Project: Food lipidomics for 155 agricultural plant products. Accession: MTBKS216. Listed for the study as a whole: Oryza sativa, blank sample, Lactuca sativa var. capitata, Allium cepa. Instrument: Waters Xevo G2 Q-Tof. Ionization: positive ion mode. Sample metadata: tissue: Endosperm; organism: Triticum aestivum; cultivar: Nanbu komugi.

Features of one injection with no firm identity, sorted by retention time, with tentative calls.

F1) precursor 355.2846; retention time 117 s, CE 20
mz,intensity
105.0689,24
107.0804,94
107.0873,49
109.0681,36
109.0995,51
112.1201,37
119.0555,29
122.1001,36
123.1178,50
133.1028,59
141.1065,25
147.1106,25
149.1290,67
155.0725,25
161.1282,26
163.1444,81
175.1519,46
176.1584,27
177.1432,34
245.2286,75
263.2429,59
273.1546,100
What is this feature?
Ion formula probably C21H39O4+. Some main peaks are unassigned, so the spectrum may be mixed.

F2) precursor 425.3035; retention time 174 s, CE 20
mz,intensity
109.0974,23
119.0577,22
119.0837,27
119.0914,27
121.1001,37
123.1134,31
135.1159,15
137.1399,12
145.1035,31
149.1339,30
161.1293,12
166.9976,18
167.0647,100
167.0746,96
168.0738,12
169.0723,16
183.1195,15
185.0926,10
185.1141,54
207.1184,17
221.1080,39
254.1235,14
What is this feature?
Ion formula probably C28H41O3+. A better scan would help confirm this. Some main peaks are unassigned, so the spectrum may be mixed.

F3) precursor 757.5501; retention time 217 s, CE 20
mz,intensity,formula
306.2789,100,C20H36NO+
307.2834,19,
337.2780,5,
Best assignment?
[M+NH4]+ of C41H74NO8P; a weak lead is LNAPE 18:2/N-18:2, CCCCCC=CCC=CCCCCCCCC(=O)NCCOP(=O)(O)OCC(O)COC(=O)CCCCCCCC=CCC=CCCCCC or something close to it. (p = 0.51).
Chance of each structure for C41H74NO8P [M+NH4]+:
  LNAPE 18:2/N-18:2, CCCCCC=CCC=CCCCCCCCC(=O)NCCOP(=O)(O)OCC(O)COC(=O)CCCCCCCC=CCC=CCCCCC 51%
  other 49%

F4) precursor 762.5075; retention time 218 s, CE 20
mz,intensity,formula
195.0028,7,C3H9NaO6P+
337.2530,9,
337.2774,10,
439.2178,13,
440.2133,9,
457.2326,100,
458.2080,45,
458.2419,34,C24H38NNaO4P+
749.6607,18,
762.5071,56,C41H74NNaO8P+ precursor
What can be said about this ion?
[M+Na]+ of C41H74NO8P; a weak lead is LNAPE 18:2/N-18:2, CCCCCC=CCC=CCCCCCCCC(=O)NCCOP(=O)(O)OCC(O)COC(=O)CCCCCCCC=CCC=CCCCCC or something close to it. Likely class: Glycerophospholipids. A better scan would help confirm this. (p = 0.63).
Chance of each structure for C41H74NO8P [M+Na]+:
  LNAPE 18:2/N-18:2, CCCCCC=CCC=CCCCCCCCC(=O)NCCOP(=O)(O)OCC(O)COC(=O)CCCCCCCC=CCC=CCCCCC 63%
  other 37%

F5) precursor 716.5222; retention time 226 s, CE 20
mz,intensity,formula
306.2782,100,C20H36NO+
307.2823,24,
Annotation?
[M+H]+ of C39H74NO8P; a weak lead is LNAPE 16:0/N-18:2, CCCCCC=CCC=CCCCCCCCC(=O)NCCOP(=O)(O)OCC(O)COC(=O)CCCCCCCCCCCCCCC or something close to it. (p = 0.69).
Chance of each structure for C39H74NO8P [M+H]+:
  LNAPE 16:0/N-18:2, CCCCCC=CCC=CCCCCCCCC(=O)NCCOP(=O)(O)OCC(O)COC(=O)CCCCCCCCCCCCCCC 69%
  CCCCCC=CCC=CCCCCCCCC(=O)NCCOP(=O)(O)OCC(COCCCCCCCCCCCCCC)OC(C)=O 8%
  CCCCCC=CCC=CCCCCCCCC(=O)NCCOP(=O)(O)OCC(COCCCCCCCCCCC(C)C)OC(=O)CC 4%
  other 19%

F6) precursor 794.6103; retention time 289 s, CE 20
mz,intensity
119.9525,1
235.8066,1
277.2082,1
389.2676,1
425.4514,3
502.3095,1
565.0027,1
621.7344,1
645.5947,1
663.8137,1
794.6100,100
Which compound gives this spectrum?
The ion is C44H85NNaO9+. This ion alone may not settle the call.

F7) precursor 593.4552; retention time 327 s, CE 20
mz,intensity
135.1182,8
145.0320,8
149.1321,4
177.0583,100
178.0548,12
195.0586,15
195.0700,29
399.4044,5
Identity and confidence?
Ion formula probably C39H61O4+. A better scan would help confirm this. Some main peaks are unassigned, so the spectrum may be mixed.

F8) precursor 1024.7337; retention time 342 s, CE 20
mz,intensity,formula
120.9613,13,
306.2891,33,
307.2797,17,
328.2563,7,
339.2507,27,
426.2329,96,
426.2646,9,
427.2527,15,
574.4904,16,
575.5047,7,
599.4973,14,
600.5019,15,C38H66NO4+
600.5308,7,
601.5084,17,
602.5084,17,
620.9808,6,
621.4825,56,
622.4753,24,
622.5075,13,
719.4579,71,C39H69NaO8P+
720.4639,17,
1024.7297,100,C59H104NNaO9P+ precursor
Annotation?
[M+Na]+ of C59H104NO9P; a weak lead is CCCCC=CCCCCCCCC(=O)OC(COC(=O)CCCCCCCCC=CCC=CCC=CCCCCC)COP(=O)(O)OCCNC(=O)CCCCCCCC=CCC=CCCCCC or something close to it. Likely class: Glycerophospholipids. This ion alone may not settle the call. (p = 0.52)

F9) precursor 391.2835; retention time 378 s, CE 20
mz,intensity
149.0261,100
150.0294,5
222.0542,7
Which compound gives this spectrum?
Ion formula probably C24H39O4+. Some main peaks are unassigned, so the spectrum may be mixed.

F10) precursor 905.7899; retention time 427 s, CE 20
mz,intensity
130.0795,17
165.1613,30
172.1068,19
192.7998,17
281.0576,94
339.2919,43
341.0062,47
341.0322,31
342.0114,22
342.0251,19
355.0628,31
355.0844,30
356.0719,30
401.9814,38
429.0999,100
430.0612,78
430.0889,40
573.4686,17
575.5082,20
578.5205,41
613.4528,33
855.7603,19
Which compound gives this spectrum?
Ion formula probably C55H105N2O7+. This ion alone may not settle the call.
